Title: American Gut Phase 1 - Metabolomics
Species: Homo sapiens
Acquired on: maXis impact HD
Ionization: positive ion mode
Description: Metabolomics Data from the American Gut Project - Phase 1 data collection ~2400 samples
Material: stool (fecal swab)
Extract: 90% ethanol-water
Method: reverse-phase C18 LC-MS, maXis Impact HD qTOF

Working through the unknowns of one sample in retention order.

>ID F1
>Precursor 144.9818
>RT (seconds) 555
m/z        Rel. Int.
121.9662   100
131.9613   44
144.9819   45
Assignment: Likely inorganic or metal-containing ion. (p = 0.80)

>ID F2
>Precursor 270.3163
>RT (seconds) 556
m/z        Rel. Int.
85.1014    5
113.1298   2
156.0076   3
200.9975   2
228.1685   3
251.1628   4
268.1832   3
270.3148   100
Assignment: Ion formula C18H40N+; adduct and structure open.

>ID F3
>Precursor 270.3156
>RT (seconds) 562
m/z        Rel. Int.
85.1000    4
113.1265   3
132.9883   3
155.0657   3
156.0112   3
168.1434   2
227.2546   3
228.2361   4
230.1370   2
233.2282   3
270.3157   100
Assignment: Ion formula probably C18H40N+.

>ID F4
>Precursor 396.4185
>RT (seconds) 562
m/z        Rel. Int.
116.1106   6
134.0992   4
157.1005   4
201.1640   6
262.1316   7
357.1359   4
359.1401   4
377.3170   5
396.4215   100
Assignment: Ion formula probably C26H54NO+. This scan alone may not settle the call.

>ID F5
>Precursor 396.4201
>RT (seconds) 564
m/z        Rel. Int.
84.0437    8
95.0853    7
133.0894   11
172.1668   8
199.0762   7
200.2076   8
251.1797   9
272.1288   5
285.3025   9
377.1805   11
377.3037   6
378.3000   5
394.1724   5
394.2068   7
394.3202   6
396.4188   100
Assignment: Ion formula probably C26H54NO+. This scan alone may not settle the call.

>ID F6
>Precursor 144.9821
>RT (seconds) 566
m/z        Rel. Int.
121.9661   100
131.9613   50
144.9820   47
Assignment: Likely inorganic or metal-containing ion. (p = 0.80)

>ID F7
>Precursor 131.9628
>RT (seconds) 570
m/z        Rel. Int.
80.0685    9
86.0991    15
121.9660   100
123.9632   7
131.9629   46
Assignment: Likely inorganic or metal-containing ion. (p = 0.80)

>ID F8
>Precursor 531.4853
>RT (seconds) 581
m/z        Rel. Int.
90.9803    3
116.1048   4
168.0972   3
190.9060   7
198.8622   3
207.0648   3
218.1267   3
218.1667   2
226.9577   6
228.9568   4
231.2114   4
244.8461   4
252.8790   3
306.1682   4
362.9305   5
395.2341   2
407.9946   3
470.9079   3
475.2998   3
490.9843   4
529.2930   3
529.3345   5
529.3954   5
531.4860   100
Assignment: Ion formula probably C32H64N2NaO2+. Another ion of the same compound would help confirm this.

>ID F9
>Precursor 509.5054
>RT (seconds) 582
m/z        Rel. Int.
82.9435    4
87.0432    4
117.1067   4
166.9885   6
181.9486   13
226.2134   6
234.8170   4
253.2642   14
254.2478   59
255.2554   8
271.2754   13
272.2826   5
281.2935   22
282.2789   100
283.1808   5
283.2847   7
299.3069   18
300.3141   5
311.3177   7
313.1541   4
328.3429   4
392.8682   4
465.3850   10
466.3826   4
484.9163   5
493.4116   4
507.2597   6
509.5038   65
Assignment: Likely N-[2-(tetradecanoylamino)ethyl]hexadecanamide, CCCCCCCCCCCCCCCC(=O)NCCNC(=O)CCCCCCCCCCCCC or a close isomer (C32H64N2O2, [M+H]+). Likely class: Fatty Acyls. (p = 0.74).
Peak assignments: 87.0432 = C4H7O2+; 253.2642 = C16H33N2+; 254.2478 = C16H32NO+; 271.2754 = C16H35N2O+; 281.2935 = C18H37N2+; 282.2789 = C18H36NO+; 299.3069 = C18H39N2O+; 509.5038 = C32H65N2O2+ (precursor)
Candidates for C32H64N2O2 [M+H]+, with the chance of each: N-[2-(tetradecanoylamino)ethyl]hexadecanamide, CCCCCCCCCCCCCCCC(=O)NCCNC(=O)CCCCCCCCCCCCC: 0.74; other: 0.26

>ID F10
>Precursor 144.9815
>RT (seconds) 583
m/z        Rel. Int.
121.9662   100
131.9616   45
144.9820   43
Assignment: Likely inorganic or metal-containing ion. (p = 0.80)

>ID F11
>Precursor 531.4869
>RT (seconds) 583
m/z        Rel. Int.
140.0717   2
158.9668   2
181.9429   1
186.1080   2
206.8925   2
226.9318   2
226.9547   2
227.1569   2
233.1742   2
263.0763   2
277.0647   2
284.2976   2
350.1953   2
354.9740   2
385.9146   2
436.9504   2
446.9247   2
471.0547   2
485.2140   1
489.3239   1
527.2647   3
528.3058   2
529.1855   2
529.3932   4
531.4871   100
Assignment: Ion formula probably C32H64N2NaO2+. Another ion of the same compound would help confirm this.

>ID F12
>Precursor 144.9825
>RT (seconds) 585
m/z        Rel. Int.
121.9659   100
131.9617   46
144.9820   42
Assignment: Likely inorganic or metal-containing ion. (p = 0.80)

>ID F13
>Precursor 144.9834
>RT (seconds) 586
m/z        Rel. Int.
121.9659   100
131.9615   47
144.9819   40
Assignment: Ion formula probably C5H2N2NaS+. This scan alone may not settle the call. Much of the strong signal is not assigned to this ion.

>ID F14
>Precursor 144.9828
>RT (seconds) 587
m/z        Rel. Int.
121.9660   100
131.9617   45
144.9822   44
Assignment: Likely inorganic or metal-containing ion. (p = 0.80)

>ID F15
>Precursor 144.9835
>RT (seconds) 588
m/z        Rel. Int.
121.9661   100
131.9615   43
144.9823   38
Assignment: Likely inorganic or metal-containing ion. (p = 0.80)

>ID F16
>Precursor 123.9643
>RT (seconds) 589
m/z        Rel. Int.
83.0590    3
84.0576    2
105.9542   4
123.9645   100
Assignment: Likely inorganic or metal-containing ion. This scan alone may not settle the call. (p = 0.64)

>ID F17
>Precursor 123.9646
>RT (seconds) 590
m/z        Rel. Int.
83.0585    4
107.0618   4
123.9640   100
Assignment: Likely inorganic or metal-containing ion. This scan alone may not settle the call. (p = 0.68)

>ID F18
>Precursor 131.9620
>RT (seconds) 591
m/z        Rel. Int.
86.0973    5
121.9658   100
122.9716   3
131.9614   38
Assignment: Likely inorganic or metal-containing ion. (p = 0.80)

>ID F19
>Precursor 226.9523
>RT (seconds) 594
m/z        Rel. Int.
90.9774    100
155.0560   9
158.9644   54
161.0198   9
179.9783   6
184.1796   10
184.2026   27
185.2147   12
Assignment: Likely salt cluster ion: C3H3O6Na4+. This scan alone may not settle the call. (p = 0.95)
